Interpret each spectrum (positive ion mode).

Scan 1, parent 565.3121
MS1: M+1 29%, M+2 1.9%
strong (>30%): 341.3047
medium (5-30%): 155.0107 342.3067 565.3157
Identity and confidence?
A weak lead: LPI 18:0, C27H53O12P, [M+H-2H2O]+. Estimated probability 0.58. Retention time: 6.0 min. Collision energy 15.
Peaks:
155.0107 C3H8O5P+
341.3047 C21H41O3+
565.3157 precursor

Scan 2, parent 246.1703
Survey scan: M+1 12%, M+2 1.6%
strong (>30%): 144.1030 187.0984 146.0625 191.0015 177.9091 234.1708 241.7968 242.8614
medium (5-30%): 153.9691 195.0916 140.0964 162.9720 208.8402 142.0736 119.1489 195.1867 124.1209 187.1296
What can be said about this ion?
Tentative composition C12H24NO4+. Much of the strong signal is not assigned to this ion. Retention time: 6.0 min. Collision energy 15.

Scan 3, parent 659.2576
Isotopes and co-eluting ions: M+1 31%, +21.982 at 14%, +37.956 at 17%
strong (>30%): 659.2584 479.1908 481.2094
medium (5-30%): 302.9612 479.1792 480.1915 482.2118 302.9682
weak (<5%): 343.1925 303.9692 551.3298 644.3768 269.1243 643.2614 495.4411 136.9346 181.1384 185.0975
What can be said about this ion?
Tentative composition C29H49KO12P+. This ion alone may not settle the call. Retention time: 6.1 min. Collision energy 15.

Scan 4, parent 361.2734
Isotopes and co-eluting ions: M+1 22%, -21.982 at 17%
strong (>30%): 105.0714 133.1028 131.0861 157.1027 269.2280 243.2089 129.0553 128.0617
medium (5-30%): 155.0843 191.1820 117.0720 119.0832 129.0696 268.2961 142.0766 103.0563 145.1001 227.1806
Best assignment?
Tentative composition C23H37O3+. May be an in-source fragment. Retention time: 6.1 min. Collision energy 15.

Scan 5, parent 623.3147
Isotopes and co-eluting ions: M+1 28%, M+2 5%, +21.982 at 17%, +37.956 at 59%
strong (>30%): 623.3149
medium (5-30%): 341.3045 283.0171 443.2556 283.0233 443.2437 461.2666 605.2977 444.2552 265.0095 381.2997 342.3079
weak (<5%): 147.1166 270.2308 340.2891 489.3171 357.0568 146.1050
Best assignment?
Probably LPI 18:0, C27H53O12P, as [M+Na]+. Estimated probability 0.75. Retention time: 6.1 min. Collision energy 15.
Peaks:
147.1166 C11H15+
265.0095 C6H11NaO8P+
341.3045 C21H41O3+
357.0568 C9H19NaO11P+
443.2556 C21H41NaO6P+
461.2666 C21H43NaO7P+
623.3149 precursor

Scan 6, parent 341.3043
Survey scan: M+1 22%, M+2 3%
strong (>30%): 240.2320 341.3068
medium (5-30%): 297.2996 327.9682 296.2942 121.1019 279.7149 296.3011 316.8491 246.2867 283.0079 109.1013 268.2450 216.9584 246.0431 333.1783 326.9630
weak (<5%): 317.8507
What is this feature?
Tentative composition C21H41O3+. May be an in-source fragment. Much of the strong signal is not assigned to this ion. Retention time: 6.1 min. Collision energy 15.

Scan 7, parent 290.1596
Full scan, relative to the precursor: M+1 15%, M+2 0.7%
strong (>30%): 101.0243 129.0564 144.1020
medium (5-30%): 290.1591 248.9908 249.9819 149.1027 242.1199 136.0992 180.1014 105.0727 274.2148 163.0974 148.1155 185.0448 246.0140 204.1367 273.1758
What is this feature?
Tentative composition C13H24NO6+. Estimated probability 0.80. Retention time: 6.1 min. Collision energy 15.
Peaks:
101.0243 C4H5O3+
144.1020 C7H14NO2+
163.0974 C7H15O4+
290.1591 precursor

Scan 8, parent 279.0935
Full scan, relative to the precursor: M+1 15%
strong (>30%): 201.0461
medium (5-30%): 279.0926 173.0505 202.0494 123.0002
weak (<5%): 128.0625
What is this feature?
Tentatively Triphenylphosphine oxide, O=P(c1ccccc1)(c1ccccc1)c1ccccc1 (C18H15OP, [M+H]+). Likely class: Benzene and substituted derivatives. This scan alone may not settle the call. Estimated probability 0.70. Retention time: 6.2 min. Collision energy 15.
Peaks:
123.0002 C6H4OP+
201.0461 C12H10OP+
279.0926 precursor
Ranked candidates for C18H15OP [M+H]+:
0.70 Triphenylphosphine oxide, O=P(c1ccccc1)(c1ccccc1)c1ccccc1
0.30 not listed

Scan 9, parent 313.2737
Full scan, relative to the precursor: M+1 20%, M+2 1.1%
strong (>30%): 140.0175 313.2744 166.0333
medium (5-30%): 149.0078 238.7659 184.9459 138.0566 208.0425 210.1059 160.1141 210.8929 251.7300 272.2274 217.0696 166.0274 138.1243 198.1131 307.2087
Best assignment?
Tentative composition C19H37O3+. May be an in-source fragment. Much of the strong signal is not assigned to this ion. Retention time: 6.2 min. Collision energy 15.

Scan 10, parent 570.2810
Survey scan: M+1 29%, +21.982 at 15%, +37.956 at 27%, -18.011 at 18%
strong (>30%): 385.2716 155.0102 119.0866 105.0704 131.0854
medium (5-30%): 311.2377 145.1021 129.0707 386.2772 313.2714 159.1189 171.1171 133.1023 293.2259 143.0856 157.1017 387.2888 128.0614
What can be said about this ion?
Tentative composition C28H45NO9P+. Likely class: Glycerophospholipids. Estimated probability 0.83. Retention time: 6.3 min. Collision energy 15.
Peaks:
105.0704 C8H9+
119.0866 C9H11+
129.0707 C10H9+
131.0854 C10H11+
133.1023 C10H13+
143.0856 C11H11+
145.1021 C11H13+
155.0102 C3H8O5P+
157.1017 C12H13+
171.1171 C13H15+
311.2377 C22H31O+
387.2888 C25H39O3+

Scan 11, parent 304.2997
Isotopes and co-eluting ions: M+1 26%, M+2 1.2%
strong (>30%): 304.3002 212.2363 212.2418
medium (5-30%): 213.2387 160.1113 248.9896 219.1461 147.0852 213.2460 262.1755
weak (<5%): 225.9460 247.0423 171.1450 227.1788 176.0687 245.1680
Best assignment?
Tentative composition C21H38N+. Retention time: 6.3 min. Collision energy 15.

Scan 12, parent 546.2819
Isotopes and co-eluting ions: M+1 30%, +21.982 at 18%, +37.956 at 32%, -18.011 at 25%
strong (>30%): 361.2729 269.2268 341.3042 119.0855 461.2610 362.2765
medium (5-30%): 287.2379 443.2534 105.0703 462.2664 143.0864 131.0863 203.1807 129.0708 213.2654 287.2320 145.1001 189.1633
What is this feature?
Ion formula C26H45NO9P+; adduct and structure open. Likely class: Glycerophospholipids. Estimated probability 0.99. Retention time: 6.3 min. Collision energy 15.
Peaks:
105.0703 C8H9+
119.0855 C9H11+
129.0708 C10H9+
131.0863 C10H11+
143.0864 C11H11+
203.1807 C15H23+
269.2268 C20H29+
287.2379 C20H31O+

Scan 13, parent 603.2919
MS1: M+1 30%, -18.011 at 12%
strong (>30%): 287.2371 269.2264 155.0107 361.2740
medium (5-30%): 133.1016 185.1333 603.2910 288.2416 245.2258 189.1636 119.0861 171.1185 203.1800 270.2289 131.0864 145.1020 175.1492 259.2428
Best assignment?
Tentative composition C29H48O11P+. Estimated probability 0.73. Retention time: 6.3 min. Collision energy 15.
Peaks:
119.0861 C9H11+
131.0864 C10H11+
133.1016 C10H13+
145.1020 C11H13+
155.0107 C3H8O5P+
175.1492 C13H19+
185.1333 C14H17+
189.1636 C14H21+
203.1800 C15H23+
259.2428 C19H31+
269.2264 C20H29+
287.2371 C20H31O+
361.2740 C23H37O3+
603.2910 precursor

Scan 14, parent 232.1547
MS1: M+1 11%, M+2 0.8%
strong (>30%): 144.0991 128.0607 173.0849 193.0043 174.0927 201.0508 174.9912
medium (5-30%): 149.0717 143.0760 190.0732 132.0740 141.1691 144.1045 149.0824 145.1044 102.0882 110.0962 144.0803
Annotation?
Tentative composition C11H22NO4+. This scan alone may not settle the call. Much of the strong signal is not assigned to this ion. Retention time: 6.6 min. Collision energy 15.

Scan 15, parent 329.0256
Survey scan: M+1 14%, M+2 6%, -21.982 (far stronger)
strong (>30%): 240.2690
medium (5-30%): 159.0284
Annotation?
Ion formula C10H11KN4NaO5+; adduct and structure open. This ion alone may not settle the call. Much of the strong signal is not assigned to this ion. Retention time: 6.6 min. Collision energy 15.

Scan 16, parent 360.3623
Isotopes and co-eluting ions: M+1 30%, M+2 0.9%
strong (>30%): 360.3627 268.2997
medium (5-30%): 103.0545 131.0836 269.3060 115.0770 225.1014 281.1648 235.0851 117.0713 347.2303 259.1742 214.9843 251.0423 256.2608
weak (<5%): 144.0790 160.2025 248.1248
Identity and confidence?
[M]+ of C25H46N; a weak lead is Cetalkonium, CCCCCCCCCCCCCCCC[N+](C)(C)Cc1ccccc1 or something close to it. Estimated probability 0.58. Retention time: 6.6 min. Collision energy 15.
Peaks:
103.0545 C8H7+
117.0713 C9H9+
268.2997 C18H38N+
360.3627 precursor
Ranked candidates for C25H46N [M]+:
0.58 Cetalkonium, CCCCCCCCCCCCCCCC[N+](C)(C)Cc1ccccc1
0.03 benzyl-diethyl-tetradecylazanium, CCCCCCCCCCCCCC[N+](CC)(CC)Cc1ccccc1
0.03 benzyl(trihexyl)azanium, CCCCCC[N+](CCCCCC)(CCCCCC)Cc1ccccc1
0.36 not listed

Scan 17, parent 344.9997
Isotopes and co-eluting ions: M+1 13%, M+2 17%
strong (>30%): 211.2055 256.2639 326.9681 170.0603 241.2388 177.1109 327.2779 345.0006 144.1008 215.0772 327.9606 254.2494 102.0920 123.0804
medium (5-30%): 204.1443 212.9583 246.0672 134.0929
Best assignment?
Neutral losses: C5H8O4 to 212.9583. Small ions: 102.0920 C5H12NO+. Retention time: 6.6 min. Collision energy 15.

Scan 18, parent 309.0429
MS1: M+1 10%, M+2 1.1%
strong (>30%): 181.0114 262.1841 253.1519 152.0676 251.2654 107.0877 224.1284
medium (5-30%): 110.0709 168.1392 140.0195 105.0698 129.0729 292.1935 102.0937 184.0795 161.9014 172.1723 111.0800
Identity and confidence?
Small ions: 105.0698 C8H9+. Retention time: 6.6 min. Collision energy 15.

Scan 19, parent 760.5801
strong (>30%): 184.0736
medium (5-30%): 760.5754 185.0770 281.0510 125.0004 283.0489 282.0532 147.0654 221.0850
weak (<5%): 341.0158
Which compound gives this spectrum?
Probably PC 34:1, C42H82NO8P, as [M+H]+. Estimated probability 0.75. The spectrum may be mixed. Retention time: 6.6 min. Collision energy 15.
Peaks:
125.0004 C2H6O4P+
147.0654 C6H11O4+
184.0736 C5H15NO4P+

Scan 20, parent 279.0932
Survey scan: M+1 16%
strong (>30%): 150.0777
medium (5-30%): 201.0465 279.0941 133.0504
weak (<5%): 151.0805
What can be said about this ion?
Ion formula C18H16OP+; adduct and structure open. This scan alone may not settle the call. Much of the strong signal is not assigned to this ion. Retention time: 6.6 min. Collision energy 15.

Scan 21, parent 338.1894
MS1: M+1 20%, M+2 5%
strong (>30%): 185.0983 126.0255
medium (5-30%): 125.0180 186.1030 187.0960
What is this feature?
Formula candidates: C17H28N3O2S+ 0.59. If right, neutral C17H27N3O2S, [M+H]+. Retention time: 6.8 min. Collision energy 15.

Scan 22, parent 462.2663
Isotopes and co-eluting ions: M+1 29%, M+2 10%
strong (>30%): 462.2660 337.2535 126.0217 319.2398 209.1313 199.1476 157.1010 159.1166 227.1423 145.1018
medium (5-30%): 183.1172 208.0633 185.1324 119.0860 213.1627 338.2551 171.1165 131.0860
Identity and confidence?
Tentative composition C26H40NO4S+. Estimated probability 0.57. Retention time: 6.8 min. Collision energy 15.
Peaks:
119.0860 C9H11+
126.0217 C2H8NO3S+
131.0860 C10H11+
145.1018 C11H13+
157.1010 C12H13+
159.1166 C12H15+
171.1165 C13H15+
183.1172 C14H15+
185.1324 C14H17+
337.2535 C24H33O+
462.2660 precursor

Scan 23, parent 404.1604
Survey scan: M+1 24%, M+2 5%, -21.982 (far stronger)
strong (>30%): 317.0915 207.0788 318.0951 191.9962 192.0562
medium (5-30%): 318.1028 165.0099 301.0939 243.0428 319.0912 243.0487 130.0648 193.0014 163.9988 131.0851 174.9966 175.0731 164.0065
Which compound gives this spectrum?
Small ions: 131.0851 C10H11+, 130.0648 C9H8N+. Retention time: 6.9 min. Collision energy 15.

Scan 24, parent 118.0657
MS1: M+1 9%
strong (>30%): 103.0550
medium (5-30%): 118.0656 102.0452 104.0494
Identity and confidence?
Ion formula C8H8N+; adduct and structure open. Retention time: 6.9 min. Collision energy 15.

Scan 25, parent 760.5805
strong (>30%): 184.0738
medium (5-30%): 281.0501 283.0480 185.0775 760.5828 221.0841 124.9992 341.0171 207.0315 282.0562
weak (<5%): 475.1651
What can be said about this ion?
Probably PC 34:1, C42H82NO8P, as [M+H]+. Estimated probability 0.75. The spectrum may be mixed. Retention time: 7.0 min. Collision energy 15.
Peaks:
184.0738 C5H15NO4P+
760.5828 precursor

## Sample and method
Acquired on: Waters SYNAPT G2-S
